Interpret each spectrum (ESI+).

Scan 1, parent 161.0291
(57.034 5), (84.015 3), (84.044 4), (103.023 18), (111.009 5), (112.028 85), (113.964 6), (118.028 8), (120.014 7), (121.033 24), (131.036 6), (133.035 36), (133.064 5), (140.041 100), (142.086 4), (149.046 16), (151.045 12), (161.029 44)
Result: Probably not a sample metabolite as such: magnesium adduct ion, MgC5H8NO2Na+. Elutes at 1.1 min.

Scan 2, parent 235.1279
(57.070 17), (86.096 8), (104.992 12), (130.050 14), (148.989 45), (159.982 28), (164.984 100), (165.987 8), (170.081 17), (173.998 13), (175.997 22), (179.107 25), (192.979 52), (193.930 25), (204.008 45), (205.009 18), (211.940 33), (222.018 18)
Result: Best ion formula, uncertain: C9H19N2O5+. This ion alone may not settle the call. Some main peaks are unassigned, so the spectrum may be mixed. Elutes at 1.0 min.

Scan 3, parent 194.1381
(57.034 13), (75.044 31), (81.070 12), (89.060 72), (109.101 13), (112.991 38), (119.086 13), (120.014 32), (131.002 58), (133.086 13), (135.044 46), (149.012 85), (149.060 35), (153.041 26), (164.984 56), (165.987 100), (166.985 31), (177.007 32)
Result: Best ion formula, uncertain: C8H20NO4+. Some main peaks are unassigned, so the spectrum may be mixed. Elutes at 0.9 min.

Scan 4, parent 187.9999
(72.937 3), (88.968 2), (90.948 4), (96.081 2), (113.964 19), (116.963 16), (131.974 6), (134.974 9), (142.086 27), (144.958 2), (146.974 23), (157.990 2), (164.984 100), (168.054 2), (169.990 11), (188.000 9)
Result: Likely inorganic or metal-containing ion. Elutes at 1.1 min.

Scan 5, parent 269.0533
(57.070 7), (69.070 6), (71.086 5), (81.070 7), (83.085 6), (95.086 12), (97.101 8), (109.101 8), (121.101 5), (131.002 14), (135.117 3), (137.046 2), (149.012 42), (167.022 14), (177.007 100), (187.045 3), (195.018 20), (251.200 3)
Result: Likely metal adduct ion. Elutes at 0.9 min.

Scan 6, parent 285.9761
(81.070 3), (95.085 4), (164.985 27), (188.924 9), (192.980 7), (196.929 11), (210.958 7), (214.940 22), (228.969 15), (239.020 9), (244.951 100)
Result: Likely inorganic or metal-containing ion. Elutes at 0.8 min.

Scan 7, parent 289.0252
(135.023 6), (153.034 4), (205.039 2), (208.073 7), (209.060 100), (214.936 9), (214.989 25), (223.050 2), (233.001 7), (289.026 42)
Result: Precursor loses HPO3 to 209.060. Candidate ion formulas, none certain: C14H10O5P+ 0.20; C15H10ClO4+ 0.08. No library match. Elutes at 0.9 min.

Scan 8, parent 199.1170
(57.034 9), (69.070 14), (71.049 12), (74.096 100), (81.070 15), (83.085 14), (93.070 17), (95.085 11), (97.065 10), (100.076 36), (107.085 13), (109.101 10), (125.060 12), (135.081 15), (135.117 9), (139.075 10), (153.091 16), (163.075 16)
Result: The ion is C7H19O6+. This ion alone may not settle the call. Some main peaks are unassigned, so the spectrum may be mixed. Elutes at 0.8 min.

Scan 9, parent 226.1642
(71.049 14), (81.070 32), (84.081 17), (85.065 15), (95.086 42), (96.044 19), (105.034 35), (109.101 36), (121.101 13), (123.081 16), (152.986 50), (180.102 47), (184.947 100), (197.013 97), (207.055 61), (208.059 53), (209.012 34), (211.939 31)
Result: By mass alone: 109.101 C8H13+, 95.086 C7H11+, 84.081 C5H10N+, 81.070 C6H9+. Possible markers: 84.081 (lysine or pipecolate immonium). Formula: undetermined. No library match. Elutes at 0.8 min.

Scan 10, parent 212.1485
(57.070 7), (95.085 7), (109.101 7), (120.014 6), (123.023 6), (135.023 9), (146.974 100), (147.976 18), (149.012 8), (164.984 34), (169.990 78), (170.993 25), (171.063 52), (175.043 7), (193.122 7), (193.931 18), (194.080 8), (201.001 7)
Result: Best ion formula, uncertain: C8H22NO5+. This ion alone may not settle the call. Some main peaks are unassigned, so the spectrum may be mixed. Elutes at 0.8 min.

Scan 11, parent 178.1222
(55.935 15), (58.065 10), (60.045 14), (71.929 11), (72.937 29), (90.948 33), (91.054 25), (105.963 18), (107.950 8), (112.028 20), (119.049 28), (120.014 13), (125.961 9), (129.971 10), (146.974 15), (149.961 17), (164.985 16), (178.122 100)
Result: Best ion formula, uncertain: C11H16NO+. Some main peaks are unassigned, so the spectrum may be mixed. Elutes at 0.8 min.

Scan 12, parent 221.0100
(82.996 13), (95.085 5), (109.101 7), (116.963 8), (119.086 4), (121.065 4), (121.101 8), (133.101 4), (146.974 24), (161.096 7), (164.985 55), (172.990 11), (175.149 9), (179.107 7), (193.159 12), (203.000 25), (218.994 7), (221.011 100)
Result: Probably not a sample metabolite as such: iron adduct ion, FeC6H13O5+. Elutes at 0.9 min.

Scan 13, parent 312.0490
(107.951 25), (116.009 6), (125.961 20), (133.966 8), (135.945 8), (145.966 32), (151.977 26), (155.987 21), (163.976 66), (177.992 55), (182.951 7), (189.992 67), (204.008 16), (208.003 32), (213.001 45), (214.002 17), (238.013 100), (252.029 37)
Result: Probably not a sample metabolite as such: iron adduct ion, FeC9H20O8+. Elutes at 0.9 min.

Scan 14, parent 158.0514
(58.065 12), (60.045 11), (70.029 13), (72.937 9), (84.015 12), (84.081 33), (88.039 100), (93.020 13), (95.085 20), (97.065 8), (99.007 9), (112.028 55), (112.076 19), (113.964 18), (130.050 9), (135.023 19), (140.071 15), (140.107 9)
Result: By mass alone: 112.076 C6H10NO+, 97.065 C6H9O+, 84.081 C5H10N+. Possible markers: 84.081 (lysine or pipecolate immonium). Formula: undetermined. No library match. Elutes at 0.8 min.

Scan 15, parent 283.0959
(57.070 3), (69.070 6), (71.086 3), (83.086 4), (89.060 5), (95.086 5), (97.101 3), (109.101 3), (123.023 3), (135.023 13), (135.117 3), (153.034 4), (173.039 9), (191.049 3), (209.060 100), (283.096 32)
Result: Candidate ion formulas, none certain: C17H15O4+ 0.84. If C17H15O4+: main product ions: 209.060 C14H9O2+, 69.070 C5H9+. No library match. Elutes at 0.9 min.

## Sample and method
Sample origin: Mandrillus sphinx
Acquired on: Q Exactive
Run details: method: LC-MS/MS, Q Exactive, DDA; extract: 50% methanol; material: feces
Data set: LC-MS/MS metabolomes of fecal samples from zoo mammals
